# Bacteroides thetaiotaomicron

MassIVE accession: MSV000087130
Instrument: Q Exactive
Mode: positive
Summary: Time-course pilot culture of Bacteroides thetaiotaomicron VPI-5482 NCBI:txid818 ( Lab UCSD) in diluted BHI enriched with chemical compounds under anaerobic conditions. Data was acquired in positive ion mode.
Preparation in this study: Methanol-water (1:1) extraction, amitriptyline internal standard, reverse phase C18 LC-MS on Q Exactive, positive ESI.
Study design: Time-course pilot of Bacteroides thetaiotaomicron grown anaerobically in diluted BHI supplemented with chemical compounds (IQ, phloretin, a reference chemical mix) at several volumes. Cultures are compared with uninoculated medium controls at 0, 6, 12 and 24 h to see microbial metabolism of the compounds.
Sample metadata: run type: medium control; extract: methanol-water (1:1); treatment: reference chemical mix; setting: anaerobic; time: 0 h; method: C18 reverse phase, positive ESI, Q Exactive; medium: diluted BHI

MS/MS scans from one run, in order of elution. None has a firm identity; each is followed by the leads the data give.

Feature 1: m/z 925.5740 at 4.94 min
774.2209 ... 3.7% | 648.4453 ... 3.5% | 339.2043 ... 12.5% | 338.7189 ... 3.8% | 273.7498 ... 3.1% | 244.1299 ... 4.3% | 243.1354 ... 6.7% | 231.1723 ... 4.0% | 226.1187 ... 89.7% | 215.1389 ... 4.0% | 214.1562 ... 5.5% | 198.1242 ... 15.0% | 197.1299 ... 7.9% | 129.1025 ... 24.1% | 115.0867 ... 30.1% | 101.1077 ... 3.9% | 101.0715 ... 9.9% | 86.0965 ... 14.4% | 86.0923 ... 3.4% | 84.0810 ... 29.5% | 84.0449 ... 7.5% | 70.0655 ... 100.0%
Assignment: Small ions: 129.1025 C6H13N2O+, 115.0867 C5H11N2O+, 101.0715 C4H9N2O+, 86.0965 C5H12N+, 84.0810 C5H10N+, 84.0449 C4H6NO+, 70.0655 C4H8N+.

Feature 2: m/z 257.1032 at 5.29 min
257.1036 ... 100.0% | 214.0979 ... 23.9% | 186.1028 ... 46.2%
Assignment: [M+H]+ of C13H12N4O2, probably Lumiflavin, Cc1cc2nc3c(O)nc(=O)nc-3n(C)c2cc1C. Class: Pteridines and derivatives.
Peaks: 186.1028 C11H12N3+ loss of C2HNO2; 214.0979 C12H12N3O+ loss of HNCO; 257.1036 precursor
Candidates for C13H12N4O2 [M+H]+, with the chance of each: Lumiflavin, Cc1cc2nc3c(O)nc(=O)nc-3n(C)c2cc1C 82%; other 18%

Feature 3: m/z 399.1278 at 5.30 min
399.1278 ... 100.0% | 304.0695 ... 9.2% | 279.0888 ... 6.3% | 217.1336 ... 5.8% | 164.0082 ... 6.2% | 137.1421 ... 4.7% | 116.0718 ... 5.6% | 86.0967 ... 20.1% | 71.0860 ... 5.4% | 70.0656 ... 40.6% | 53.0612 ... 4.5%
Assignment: [M+Na]+ of C17H20N4O6, probably Riboflavin, Cc1cc2nc3c(=O)[nH]c(=O)nc-3n(CC(O)C(O)C(O)CO)c2cc1C. Class: Pteridines and derivatives. This ion alone may not settle the call.
Peaks: 70.0656 C4H8N+; 71.0860 C5H11+; 86.0967 C5H12N+; 217.1336 C13H17N2O+; 279.0888 C15H11N4O2+; 399.1278 precursor

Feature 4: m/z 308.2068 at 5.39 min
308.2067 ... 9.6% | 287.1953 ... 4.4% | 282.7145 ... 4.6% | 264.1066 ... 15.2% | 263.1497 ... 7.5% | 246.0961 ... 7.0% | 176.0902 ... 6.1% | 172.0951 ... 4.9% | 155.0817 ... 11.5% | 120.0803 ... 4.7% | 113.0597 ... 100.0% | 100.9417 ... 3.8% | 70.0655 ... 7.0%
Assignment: Ranked ion formulas (unconfirmed): C14H30NO6+, score 0.53. If C14H30NO6+: peaks explained: 263.1497 C12H23O6+, 113.0597 C6H9O2+.

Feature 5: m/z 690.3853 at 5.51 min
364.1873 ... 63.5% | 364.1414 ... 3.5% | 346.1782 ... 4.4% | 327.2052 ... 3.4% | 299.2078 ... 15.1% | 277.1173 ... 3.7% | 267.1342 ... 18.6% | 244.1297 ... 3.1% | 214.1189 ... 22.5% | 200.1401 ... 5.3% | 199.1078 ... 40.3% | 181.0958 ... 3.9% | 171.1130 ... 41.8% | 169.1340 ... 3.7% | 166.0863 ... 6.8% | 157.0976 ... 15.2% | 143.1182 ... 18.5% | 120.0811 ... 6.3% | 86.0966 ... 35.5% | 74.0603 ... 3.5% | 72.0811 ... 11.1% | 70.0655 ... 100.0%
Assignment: Small ions: 171.1130 C8H15N2O2+, 157.0976 C7H13N2O2+, 143.1182 C7H15N2O+, 120.0811 C8H10N+, 86.0966 C5H12N+, 72.0811 C4H10N+, 70.0655 C4H8N+.

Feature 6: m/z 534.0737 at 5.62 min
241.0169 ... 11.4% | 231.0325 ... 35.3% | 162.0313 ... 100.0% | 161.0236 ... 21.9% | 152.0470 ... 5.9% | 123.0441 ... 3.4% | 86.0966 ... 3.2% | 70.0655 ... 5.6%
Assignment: Ranked ion formulas (unconfirmed): C19H20NO17+, score 0.64; C20H24NO12S2+, score 0.22. If C19H20NO17+: fragment formulas: 161.0236 C9H5O3+, 70.0655 C4H8N+.

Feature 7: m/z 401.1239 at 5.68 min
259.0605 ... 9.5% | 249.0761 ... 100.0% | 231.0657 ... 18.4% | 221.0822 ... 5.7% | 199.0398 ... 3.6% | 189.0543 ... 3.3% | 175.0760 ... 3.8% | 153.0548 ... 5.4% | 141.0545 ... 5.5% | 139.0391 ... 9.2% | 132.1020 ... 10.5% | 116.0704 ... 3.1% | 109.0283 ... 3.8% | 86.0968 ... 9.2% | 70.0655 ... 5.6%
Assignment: Best ion formula, uncertain: C21H21O8+.
Peaks: 139.0391 C7H7O3+; 141.0545 C7H9O3+; 153.0548 C8H9O3+; 231.0657 C13H11O4+; 249.0761 C13H13O5+; 259.0605 C14H11O5+
Candidates for C21H20O8 [M+H]+, with the chance of each: COc1cc(OC2OC(c3ccc(O)c(OC)c3)C3C(=O)C=C(O)C23)ccc1O 31%; bis(4-formyl-2-methoxyphenyl) pentanedioate, COc1cc(C=O)ccc1OC(=O)CCCC(=O)Oc1ccc(C=O)cc1OC 5%; other 64%

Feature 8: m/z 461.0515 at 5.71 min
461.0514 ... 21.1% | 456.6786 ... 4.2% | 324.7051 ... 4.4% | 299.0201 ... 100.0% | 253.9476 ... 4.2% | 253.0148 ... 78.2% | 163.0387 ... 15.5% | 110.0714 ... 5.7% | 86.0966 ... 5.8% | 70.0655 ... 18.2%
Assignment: Small ions: 110.0714 C5H8N3+, 86.0966 C5H12N+, 70.0655 C4H8N+.

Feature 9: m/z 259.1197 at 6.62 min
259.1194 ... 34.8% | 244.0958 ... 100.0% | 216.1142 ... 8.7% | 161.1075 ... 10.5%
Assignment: Ranked ion formulas (unconfirmed): C13H15N4O2+, score 0.51. The first would be C13H14N4O2 as [M+H]+. If C13H15N4O2+: peaks explained: 216.1142 C12H14N3O+, 161.1075 C10H13N2+.

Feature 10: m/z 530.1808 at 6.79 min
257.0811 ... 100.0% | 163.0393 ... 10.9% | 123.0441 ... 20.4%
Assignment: Best ion formula, uncertain: C30H28NO8+. This ion alone may not settle the call.
Peaks: 123.0441 C7H7O2+; 163.0393 C9H7O3+; 257.0811 C15H13O4+

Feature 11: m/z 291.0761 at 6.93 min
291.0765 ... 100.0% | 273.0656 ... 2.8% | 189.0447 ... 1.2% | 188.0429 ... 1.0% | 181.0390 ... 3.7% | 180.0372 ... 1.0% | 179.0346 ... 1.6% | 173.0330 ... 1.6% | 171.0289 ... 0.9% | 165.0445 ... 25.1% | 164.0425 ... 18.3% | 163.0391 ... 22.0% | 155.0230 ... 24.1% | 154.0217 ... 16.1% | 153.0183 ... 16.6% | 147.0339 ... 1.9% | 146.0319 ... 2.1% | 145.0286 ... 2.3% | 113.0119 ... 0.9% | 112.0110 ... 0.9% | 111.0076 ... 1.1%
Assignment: Precursor loses H2O to 273.0656. Ranked ion formulas (unconfirmed): C9H15N4O5S+, score 0.16.

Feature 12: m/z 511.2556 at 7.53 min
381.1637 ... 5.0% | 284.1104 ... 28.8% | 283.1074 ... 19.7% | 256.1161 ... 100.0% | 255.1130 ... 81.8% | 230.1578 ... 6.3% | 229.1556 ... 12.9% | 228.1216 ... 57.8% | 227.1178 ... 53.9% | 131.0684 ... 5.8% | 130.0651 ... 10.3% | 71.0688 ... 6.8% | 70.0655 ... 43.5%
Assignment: Likely formula C27H34N4O6 ([M+H]+, ion C27H35N4O6+).
Peaks: 70.0655 C4H8N+; 130.0651 C9H8N+; 227.1178 C14H15N2O+; 228.1216 C9H16N4O3+•; 229.1556 C11H21N2O3+; 255.1130 C15H15N2O2+; 256.1161 C10H16N4O4+•; 283.1074 C16H15N2O3+

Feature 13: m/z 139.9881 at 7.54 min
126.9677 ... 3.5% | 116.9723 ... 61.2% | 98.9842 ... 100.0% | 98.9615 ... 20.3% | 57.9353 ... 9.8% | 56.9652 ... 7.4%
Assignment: Likely inorganic or metal-containing ion.

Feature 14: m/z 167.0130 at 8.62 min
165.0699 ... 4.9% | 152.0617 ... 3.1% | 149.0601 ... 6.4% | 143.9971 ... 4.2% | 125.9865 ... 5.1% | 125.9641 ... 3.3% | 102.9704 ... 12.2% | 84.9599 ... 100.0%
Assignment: Likely inorganic or metal-containing ion.

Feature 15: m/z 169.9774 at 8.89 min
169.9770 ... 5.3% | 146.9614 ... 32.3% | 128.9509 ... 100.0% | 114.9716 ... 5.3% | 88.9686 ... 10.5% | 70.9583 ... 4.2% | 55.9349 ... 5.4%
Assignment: Likely inorganic or metal-containing ion.

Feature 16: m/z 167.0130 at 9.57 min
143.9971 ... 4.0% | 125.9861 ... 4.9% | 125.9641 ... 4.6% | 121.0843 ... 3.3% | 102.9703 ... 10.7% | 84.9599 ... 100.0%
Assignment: Likely inorganic or metal-containing ion.

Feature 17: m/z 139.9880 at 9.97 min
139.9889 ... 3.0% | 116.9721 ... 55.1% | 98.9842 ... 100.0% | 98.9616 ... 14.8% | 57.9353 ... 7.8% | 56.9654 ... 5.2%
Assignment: Likely inorganic or metal-containing ion.

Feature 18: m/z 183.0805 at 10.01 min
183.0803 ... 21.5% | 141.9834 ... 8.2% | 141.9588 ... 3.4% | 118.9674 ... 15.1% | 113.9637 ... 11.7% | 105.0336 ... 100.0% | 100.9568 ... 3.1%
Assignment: Tentatively Benzophenone, O=C(c1ccccc1)c1ccccc1 (C13H10O, [M+H]+). This spectrum alone may not be enough to confirm it.
Peaks: 105.0336 C7H5O+ loss of C6H6; 183.0803 precursor
Candidates for C13H10O [M+H]+, with the chance of each: Benzophenone, O=C(c1ccccc1)c1ccccc1 58%; 1-phenylhepta-3,5-diyn-1-one, CC#CC#CCC(=O)c1ccccc1 3%; other 39%

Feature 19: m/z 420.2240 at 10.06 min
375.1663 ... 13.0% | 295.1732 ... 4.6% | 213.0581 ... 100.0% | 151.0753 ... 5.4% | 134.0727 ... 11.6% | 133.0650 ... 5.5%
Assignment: Precursor loses C2H7N to 375.1663. Ranked ion formulas (unconfirmed): C20H38NO4S2+, score 0.23.

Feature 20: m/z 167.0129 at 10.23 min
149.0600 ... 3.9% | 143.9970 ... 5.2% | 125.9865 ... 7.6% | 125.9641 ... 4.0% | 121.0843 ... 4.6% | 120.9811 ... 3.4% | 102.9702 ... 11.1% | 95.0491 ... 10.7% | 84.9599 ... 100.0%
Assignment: Likely inorganic or metal-containing ion.

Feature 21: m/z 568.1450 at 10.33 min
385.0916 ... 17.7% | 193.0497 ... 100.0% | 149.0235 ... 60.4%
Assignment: Tentatively O=C(O)c1ccc(C(=O)OCCOC(=O)c2ccc(C(=O)OCCOC(=O)c3ccc(C(=O)O)cc3)cc2)cc1 or a related isomer (C28H22O12, [M+NH4]+). Class: Carboxylic acids and derivatives.
Peaks: 149.0235 C8H5O3+; 193.0497 C10H9O4+; 385.0916 C20H17O8+
Candidates for C28H22O12 [M+NH4]+, with the chance of each: O=C(O)c1ccc(C(=O)OCCOC(=O)c2ccc(C(=O)OCCOC(=O)c3ccc(C(=O)O)cc3)cc2)cc1 35%; O=C(O)c1ccccc1C(=O)OCCOC(=O)c1ccccc1C(=O)OCCOC(=O)c1ccccc1C(=O)O (in silico) 4%; other 61%

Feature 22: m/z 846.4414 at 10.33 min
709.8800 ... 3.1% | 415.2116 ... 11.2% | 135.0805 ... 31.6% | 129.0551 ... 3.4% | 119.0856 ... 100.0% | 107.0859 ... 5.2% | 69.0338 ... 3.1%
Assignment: Small ions: 135.0805 C9H11O+, 119.0856 C9H11+, 107.0859 C8H11+.
